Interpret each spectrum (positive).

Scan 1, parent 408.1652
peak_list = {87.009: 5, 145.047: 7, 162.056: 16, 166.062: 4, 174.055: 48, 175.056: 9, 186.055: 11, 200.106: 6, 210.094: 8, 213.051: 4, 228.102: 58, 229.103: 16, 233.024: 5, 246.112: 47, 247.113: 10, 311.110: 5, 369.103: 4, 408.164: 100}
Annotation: Ion C20H26NO8+, likely [M+H]+ of C20H25NO8; structure open. This scan alone may not settle the call. Confidence 0.71. Observed at 1.8 min.
Fragment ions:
- 174.055: C10H8NO2+
- 186.055: C11H8NO2+
- 228.102: C14H14NO2+ (C6H12O6 lost)
- 246.112: C14H16NO3+ (C6H10O5 lost)
- 408.164: C20H26NO8+ (precursor)

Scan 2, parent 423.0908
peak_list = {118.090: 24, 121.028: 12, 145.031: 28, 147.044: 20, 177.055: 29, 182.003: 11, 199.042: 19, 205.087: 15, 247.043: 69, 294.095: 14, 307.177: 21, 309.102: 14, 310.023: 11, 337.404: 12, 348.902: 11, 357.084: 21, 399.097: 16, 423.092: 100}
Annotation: Tentative composition C17H20NaO11+. Observed at 1.8 min.

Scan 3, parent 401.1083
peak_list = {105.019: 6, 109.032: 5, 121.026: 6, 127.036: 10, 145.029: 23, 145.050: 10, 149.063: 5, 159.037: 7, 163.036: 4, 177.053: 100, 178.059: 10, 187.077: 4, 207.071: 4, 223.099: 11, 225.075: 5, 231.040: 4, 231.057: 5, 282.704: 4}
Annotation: Composition C17H21O11+; not identified further. This scan alone may not settle the call. Observed at 1.8 min.

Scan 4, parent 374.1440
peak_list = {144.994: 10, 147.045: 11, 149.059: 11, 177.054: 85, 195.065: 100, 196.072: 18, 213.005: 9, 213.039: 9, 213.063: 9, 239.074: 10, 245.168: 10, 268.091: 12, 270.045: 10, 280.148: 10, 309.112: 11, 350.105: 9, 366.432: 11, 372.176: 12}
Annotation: Tentative composition C16H24NO9+. Confidence 0.60. Observed at 1.7 min.
Fragment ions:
- 147.045: C9H7O2+
- 149.059: C9H9O2+
- 177.054: C10H9O3+ (C6H15NO6 lost)
- 195.065: C10H11O4+ (C6H13NO5 lost)

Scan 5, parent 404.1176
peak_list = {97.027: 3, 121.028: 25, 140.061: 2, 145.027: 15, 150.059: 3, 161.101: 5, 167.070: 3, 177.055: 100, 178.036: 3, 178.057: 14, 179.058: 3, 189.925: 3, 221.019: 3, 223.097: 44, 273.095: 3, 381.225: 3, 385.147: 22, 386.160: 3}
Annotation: Tentatively O-Feruloylgalactaric acid, COc1cc(C=CC(=O)OC(C(=O)O)C(O)C(O)C(O)C(=O)O)ccc1O or a related isomer (C16H18O11, [M+NH4]+). This ion alone may not settle the call. Confidence 0.69. Observed at 1.7 min.
Fragment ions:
- 121.028: C7H5O2+
- 177.055: C10H9O3+
- 223.097: C12H15O4+ (C4H7NO7 lost)

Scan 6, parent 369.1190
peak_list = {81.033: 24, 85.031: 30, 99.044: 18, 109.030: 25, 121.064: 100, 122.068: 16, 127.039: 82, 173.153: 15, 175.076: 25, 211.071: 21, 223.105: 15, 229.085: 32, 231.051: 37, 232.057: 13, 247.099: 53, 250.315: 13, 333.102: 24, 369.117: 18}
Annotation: Tentative composition C17H21O9+. Observed at 1.8 min.

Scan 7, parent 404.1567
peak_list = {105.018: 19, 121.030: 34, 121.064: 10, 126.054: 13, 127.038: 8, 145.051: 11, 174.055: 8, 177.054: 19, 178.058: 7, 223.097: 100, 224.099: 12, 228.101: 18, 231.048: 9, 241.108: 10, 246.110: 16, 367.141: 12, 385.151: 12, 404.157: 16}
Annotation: Fragments with one fitting formula: 145.051 C7H5N4+, 105.018 C3H5O4+. Observed at 1.8 min.

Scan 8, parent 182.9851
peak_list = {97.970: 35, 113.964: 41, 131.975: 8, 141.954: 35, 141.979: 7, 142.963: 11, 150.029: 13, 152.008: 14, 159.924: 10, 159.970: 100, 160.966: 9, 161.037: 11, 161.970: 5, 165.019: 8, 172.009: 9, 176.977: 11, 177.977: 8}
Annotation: Likely inorganic or metal-containing ion. Confidence 0.80. Observed at 1.8 min.

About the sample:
Species: Citrus sinensis
Mass spectrometer: maXis 4G
Preparation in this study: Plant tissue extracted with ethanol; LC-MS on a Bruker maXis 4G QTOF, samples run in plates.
Strain: Valencia
Health: Sick
Genotype: rootstock: Swingle
Material: Budwood
Hlb disease rating: 4
Title: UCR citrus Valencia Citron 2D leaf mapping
Keywords: citrus, HLB, greening, leaf, orange, citron
